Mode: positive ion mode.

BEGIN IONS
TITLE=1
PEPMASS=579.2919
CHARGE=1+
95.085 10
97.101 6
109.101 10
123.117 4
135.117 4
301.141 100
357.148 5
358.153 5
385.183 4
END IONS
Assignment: Best ion formula, uncertain: C32H44NaO8+. tR 31.9 min.
Annotated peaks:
95.085 C7H11+
97.101 C7H13+
109.101 C8H13+
123.117 C9H15+
135.117 C10H15+
301.141 C16H22NaO4+
385.183 C17H30NaO8+

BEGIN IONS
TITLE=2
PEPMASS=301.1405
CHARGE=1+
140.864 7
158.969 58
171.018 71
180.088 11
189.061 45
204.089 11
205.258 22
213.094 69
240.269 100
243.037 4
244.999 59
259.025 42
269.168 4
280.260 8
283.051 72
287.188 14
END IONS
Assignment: Best ion formula, uncertain: C16H22NaO4+. This scan alone may not settle the call. Much of the strong signal is not assigned to this ion. tR 32.1 min.

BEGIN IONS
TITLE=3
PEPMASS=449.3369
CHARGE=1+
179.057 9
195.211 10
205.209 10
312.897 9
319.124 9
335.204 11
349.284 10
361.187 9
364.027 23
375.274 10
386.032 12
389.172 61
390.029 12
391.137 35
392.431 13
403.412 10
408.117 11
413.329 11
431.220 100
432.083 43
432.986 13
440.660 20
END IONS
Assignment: Best ion formula, uncertain: C26H45N2O4+. This scan alone may not settle the call. Much of the strong signal is not assigned to this ion. tR 32.1 min.

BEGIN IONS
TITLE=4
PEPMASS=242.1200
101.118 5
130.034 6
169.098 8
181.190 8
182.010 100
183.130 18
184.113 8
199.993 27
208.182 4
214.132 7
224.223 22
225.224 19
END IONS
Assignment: Best ion formula, uncertain: C12H20NO2S+. This scan alone may not settle the call. Much of the strong signal is not assigned to this ion. tR 32.2 min.

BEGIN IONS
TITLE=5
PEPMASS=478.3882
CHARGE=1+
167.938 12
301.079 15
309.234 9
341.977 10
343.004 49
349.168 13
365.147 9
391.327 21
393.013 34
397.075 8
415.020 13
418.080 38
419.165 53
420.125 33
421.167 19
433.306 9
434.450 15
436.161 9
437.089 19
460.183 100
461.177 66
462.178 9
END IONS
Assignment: Best ion formula, uncertain: C29H52NO4+. This scan alone may not settle the call. Much of the strong signal is not assigned to this ion. tR 32.3 min.

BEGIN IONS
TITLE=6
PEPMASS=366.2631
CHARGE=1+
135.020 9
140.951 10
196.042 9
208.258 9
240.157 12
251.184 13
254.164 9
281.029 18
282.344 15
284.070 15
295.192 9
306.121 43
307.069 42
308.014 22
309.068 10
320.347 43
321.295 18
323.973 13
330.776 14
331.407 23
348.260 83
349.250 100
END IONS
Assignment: Best ion formula, uncertain: C21H36NO4+. This scan alone may not settle the call. Much of the strong signal is not assigned to this ion. tR 32.4 min.

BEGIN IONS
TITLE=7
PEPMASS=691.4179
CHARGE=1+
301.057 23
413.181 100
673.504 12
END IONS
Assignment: Best ion formula, uncertain: C40H60NaO8+. This scan alone may not settle the call. Much of the strong signal is not assigned to this ion. tR 32.4 min.

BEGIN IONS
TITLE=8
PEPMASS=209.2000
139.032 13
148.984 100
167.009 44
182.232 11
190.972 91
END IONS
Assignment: Reads as siloxane background ion. This scan alone may not settle the call. tR 32.6 min.

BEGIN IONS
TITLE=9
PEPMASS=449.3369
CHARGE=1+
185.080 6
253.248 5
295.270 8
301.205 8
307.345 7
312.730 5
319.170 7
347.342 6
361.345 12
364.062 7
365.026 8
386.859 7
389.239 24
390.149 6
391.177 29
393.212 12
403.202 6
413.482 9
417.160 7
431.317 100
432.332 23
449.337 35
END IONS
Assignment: Best ion formula, uncertain: C26H45N2O4+. This scan alone may not settle the call. Much of the strong signal is not assigned to this ion. tR 32.7 min.

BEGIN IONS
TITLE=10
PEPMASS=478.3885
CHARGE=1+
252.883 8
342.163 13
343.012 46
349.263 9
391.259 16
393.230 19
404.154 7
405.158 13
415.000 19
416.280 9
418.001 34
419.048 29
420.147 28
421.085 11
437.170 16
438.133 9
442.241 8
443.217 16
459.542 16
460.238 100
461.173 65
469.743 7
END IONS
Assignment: Best ion formula, uncertain: C29H52NO4+. Much of the strong signal is not assigned to this ion. tR 32.7 min.

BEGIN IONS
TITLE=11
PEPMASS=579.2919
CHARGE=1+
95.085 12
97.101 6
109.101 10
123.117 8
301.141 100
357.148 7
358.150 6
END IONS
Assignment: C32H44NaO8+; most likely C16H22O4 as [2M+Na]+. No structure assigned. This ion alone may not settle the call. tR 32.7 min.
Annotated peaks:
95.085 C7H11+
97.101 C7H13+
109.101 C8H13+
123.117 C9H15+
301.141 C16H22NaO4+

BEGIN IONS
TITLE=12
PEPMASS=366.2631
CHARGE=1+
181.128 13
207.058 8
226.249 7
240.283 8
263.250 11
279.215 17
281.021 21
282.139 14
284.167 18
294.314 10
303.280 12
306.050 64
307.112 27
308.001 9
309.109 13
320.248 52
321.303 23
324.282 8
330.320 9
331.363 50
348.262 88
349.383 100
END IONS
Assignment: Best ion formula, uncertain: C21H36NO4+. This scan alone may not settle the call. Much of the strong signal is not assigned to this ion. tR 32.8 min.

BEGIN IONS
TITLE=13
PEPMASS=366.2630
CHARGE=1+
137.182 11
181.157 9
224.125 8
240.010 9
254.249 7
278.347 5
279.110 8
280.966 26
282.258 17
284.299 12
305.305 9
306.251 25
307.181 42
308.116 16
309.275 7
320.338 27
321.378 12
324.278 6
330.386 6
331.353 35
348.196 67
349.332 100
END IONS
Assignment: Best ion formula, uncertain: C21H36NO4+. This scan alone may not settle the call. Much of the strong signal is not assigned to this ion. tR 33.2 min.

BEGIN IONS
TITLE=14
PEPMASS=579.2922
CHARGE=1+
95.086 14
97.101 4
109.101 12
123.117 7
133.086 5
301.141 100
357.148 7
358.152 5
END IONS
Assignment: Best ion formula, uncertain: C32H44NaO8+. tR 33.3 min.
Annotated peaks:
95.086 C7H11+
97.101 C7H13+
109.101 C8H13+
123.117 C9H15+
301.141 C16H22NaO4+

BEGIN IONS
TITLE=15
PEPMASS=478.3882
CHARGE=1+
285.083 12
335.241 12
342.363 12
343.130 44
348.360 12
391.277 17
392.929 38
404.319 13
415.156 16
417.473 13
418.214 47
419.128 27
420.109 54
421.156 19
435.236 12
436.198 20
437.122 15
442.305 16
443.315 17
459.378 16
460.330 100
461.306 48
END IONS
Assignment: Best ion formula, uncertain: C29H52NO4+. This scan alone may not settle the call. Much of the strong signal is not assigned to this ion. tR 33.3 min.

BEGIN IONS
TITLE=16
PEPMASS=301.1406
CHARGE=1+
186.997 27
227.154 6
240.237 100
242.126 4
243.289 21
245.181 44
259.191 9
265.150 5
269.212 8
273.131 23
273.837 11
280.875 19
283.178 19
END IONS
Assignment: Best ion formula, uncertain: C16H22NaO4+. This scan alone may not settle the call. Much of the strong signal is not assigned to this ion. tR 33.4 min.

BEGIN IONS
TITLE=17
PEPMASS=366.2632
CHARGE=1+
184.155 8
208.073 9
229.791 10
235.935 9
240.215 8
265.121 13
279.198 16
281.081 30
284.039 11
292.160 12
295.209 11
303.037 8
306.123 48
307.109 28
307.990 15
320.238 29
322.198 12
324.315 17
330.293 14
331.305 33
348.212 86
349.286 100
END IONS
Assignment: Best ion formula, uncertain: C21H36NO4+. This scan alone may not settle the call. Much of the strong signal is not assigned to this ion. tR 33.6 min.

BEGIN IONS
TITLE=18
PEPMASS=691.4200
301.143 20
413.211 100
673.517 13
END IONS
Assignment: Formula candidates: C42H59O8+ (score 0.49, explains 56%). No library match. tR 33.6 min.

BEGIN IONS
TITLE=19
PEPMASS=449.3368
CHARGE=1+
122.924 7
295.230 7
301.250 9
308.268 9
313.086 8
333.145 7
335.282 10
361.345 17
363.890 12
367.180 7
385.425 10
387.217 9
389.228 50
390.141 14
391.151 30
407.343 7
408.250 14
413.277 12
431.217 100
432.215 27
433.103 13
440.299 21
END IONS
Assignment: Best ion formula, uncertain: C26H45N2O4+. This scan alone may not settle the call. Much of the strong signal is not assigned to this ion. tR 33.6 min.

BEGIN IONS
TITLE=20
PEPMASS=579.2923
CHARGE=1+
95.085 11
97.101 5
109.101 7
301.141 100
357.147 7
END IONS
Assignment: Best ion formula, uncertain: C32H44NaO8+. tR 33.7 min.
Annotated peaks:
95.085 C7H11+
97.101 C7H13+
109.101 C8H13+
301.141 C16H22NaO4+
357.147 C22H22NaO3+

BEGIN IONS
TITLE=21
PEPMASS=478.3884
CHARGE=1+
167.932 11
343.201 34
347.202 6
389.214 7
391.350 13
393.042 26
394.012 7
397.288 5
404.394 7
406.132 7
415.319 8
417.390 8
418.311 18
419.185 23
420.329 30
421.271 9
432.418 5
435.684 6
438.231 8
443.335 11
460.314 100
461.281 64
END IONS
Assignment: Best ion formula, uncertain: C29H52NO4+. Much of the strong signal is not assigned to this ion. tR 33.7 min.

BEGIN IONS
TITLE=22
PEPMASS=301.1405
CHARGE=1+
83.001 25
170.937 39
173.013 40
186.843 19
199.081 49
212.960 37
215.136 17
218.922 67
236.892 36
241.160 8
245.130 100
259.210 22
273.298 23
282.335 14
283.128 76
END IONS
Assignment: Best ion formula, uncertain: C16H22NaO4+. This scan alone may not settle the call. Much of the strong signal is not assigned to this ion. tR 33.9 min.

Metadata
Organism or sample type: Homo sapiens
Instrument: LTQ Velos ETD
Method: LC-MS/MS lipidomics, positive mode
Clinical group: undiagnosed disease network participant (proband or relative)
Material: blood plasma
Project: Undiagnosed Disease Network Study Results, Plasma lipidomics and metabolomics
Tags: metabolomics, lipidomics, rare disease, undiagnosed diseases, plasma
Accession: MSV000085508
